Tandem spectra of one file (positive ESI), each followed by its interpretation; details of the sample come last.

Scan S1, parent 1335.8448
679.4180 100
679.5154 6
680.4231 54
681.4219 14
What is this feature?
Tentative composition C78H120NaO16+. Another ion of the same compound would help confirm this. Much of the strong signal is not assigned to this ion. RT = 515 s

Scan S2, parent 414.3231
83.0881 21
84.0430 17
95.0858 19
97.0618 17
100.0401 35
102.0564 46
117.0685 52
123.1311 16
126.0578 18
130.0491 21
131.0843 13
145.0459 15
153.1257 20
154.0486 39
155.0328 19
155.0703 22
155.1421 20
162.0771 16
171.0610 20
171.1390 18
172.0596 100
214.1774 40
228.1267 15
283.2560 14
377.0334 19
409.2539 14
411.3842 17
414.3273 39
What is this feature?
Small ions: 100.0401 C4H6NO2+, 95.0858 C7H11+. RT = 518 s

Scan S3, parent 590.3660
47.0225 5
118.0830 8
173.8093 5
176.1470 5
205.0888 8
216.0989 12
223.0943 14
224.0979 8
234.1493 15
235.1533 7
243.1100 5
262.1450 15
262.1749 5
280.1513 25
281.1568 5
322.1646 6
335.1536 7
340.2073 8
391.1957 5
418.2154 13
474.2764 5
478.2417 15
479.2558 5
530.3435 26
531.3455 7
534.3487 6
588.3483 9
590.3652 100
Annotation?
Neutral losses: C2H4O2 to 530.3435. RT = 521 s

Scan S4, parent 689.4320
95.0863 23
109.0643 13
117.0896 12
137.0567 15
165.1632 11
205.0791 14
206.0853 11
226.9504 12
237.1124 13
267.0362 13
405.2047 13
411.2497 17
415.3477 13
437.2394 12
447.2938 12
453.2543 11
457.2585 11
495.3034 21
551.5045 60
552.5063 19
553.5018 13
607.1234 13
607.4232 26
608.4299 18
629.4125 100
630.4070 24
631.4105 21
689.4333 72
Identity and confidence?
Neutral losses: C2H4O2 to 629.4125. Small ions: 165.1632 C12H21+, 95.0863 C7H11+. RT = 523 s

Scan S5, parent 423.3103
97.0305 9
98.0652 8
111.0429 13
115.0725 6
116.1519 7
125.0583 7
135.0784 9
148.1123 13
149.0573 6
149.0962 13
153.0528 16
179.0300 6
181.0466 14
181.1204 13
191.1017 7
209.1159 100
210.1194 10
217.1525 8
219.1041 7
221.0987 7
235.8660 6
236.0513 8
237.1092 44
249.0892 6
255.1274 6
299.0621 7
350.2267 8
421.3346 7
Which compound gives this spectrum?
Tentative composition C25H43O5+. RT = 540 s.
Annotated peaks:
  111.0429 C6H7O2+
  125.0583 C7H9O2+
  149.0962 C10H13O+
  153.0528 C8H9O3+
  181.1204 C11H17O2+
  209.1159 C12H17O3+

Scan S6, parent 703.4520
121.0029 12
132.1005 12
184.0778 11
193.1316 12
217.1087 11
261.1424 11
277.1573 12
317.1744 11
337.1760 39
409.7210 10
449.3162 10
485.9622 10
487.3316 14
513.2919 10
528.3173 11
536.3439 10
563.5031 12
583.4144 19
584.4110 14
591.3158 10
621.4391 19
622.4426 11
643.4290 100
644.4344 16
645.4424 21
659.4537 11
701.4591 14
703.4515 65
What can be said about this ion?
Tentative composition C39H63N2O9+. RT = 544 s.
Annotated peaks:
  132.1005 C6H14NO2+
  193.1316 C11H17N2O+
  261.1424 C11H21N2O5+
  277.1573 C20H21O+
  317.1744 C19H25O4+
  449.3162 C29H41N2O2+
  513.2919 C29H41N2O6+
  528.3173 C27H46NO9+
  583.4144 C33H59O8+
  584.4110 C32H58NO8+
  643.4290 C37H59N2O7+ (loss of C2H4O2)
  645.4424 C37H61N2O7+ (loss of C2H2O2)
  703.4515 C39H63N2O9+ (precursor)

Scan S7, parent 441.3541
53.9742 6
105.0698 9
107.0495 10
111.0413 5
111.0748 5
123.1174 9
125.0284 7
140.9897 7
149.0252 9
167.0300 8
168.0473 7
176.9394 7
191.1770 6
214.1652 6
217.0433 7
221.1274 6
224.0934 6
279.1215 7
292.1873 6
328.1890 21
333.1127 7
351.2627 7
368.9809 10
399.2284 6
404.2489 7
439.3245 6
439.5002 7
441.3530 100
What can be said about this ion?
Small ions: 123.1174 C9H15+, 107.0495 C7H7O+, 105.0698 C8H9+. RT = 558 s

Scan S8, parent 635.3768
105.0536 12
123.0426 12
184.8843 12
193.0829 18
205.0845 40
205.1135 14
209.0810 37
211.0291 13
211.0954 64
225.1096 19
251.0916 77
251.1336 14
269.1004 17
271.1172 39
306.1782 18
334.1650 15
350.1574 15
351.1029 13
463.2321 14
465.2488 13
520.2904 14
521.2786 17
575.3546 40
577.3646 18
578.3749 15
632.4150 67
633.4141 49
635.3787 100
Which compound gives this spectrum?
Neutral losses: C2H4O2 to 575.3546. Small ions: 105.0536 C4H9O3+. RT = 562 s

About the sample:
Organism listed for the study: Homo sapiens
Instrument: maXis
Preparation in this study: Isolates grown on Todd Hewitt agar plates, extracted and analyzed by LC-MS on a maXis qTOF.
Medium: Todd Hewitt agar
Material: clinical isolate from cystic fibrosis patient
Study: CF Strains Todd Hewitt Agar
